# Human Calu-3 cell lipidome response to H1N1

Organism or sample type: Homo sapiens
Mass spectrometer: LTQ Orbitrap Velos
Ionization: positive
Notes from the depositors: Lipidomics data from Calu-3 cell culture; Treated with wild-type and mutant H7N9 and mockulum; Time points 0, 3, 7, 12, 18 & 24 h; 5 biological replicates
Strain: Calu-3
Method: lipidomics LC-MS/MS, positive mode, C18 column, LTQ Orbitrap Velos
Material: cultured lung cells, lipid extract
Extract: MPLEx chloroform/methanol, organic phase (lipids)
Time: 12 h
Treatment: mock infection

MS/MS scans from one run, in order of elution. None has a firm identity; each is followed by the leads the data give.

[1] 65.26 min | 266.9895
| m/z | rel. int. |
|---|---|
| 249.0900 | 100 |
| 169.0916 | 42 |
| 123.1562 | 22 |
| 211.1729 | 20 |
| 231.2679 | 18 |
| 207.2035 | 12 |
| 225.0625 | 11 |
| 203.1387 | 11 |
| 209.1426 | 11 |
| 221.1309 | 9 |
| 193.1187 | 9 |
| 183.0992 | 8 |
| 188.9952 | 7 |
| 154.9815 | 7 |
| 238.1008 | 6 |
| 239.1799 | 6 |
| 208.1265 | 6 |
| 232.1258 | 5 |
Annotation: Likely inorganic or metal-containing ion. This scan alone may not settle the call.

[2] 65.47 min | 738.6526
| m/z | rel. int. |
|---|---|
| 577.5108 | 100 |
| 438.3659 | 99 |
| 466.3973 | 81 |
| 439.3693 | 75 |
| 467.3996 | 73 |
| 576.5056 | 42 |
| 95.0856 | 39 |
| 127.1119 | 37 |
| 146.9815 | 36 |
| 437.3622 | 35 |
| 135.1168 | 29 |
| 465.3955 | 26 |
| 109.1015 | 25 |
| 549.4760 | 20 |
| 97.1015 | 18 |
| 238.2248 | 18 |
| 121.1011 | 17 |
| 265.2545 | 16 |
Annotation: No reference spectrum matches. No formula scored well. Fragments with one fitting formula: 135.1168 C10H15+, 127.1119 C8H15O+, 121.1011 C9H13+, 109.1015 C8H13+, 97.1015 C7H13+, 95.0856 C7H11+.

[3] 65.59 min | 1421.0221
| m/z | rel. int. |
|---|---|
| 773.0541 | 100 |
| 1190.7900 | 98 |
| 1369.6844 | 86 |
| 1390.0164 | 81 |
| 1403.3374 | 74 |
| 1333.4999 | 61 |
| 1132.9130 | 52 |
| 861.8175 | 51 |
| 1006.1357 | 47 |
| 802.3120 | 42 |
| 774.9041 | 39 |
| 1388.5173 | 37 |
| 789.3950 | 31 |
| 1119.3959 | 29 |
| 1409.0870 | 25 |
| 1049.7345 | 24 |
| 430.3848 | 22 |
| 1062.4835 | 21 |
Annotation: Tentative composition C77H148NO17P2+. Some main peaks are unassigned, so the spectrum may be mixed.

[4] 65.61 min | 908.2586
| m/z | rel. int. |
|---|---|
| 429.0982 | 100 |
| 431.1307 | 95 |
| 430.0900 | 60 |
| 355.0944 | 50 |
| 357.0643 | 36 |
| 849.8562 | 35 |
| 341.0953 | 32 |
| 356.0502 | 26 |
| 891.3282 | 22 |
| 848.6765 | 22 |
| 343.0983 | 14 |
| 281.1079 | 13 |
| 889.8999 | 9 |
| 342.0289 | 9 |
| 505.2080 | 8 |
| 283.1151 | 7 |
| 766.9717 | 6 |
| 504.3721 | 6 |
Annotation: Likely siloxane background ion. This scan alone may not settle the call.

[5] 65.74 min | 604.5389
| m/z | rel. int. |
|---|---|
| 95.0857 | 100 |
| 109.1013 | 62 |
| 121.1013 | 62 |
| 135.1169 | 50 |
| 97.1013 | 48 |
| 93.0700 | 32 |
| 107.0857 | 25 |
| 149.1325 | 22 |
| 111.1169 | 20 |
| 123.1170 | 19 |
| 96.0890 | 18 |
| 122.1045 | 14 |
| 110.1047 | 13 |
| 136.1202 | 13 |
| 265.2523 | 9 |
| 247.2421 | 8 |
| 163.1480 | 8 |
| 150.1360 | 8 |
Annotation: Tentative composition C39H71O4+.

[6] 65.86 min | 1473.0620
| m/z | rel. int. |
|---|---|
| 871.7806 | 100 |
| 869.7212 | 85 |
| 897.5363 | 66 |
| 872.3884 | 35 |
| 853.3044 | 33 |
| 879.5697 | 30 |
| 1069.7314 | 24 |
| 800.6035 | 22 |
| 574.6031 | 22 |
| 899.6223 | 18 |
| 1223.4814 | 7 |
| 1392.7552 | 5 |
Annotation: Tentative composition C81H152NO17P2+. This scan alone may not settle the call. Some main peaks are unassigned, so the spectrum may be mixed.

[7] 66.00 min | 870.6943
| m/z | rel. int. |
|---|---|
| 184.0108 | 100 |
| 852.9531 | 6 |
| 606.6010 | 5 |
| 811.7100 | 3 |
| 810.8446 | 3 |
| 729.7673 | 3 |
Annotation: Tentative composition C50H97NO8P+. This scan alone may not settle the call. Some main peaks are unassigned, so the spectrum may be mixed.

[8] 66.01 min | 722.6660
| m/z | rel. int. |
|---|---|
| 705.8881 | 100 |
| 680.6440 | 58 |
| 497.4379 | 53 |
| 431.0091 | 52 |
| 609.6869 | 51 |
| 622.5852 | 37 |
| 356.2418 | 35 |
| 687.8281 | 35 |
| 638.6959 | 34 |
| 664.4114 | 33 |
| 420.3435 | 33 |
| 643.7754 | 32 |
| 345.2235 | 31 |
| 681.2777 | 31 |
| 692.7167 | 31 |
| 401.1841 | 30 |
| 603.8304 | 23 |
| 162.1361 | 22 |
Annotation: Ion formula C45H88NO5+; adduct and structure open. This scan alone may not settle the call.
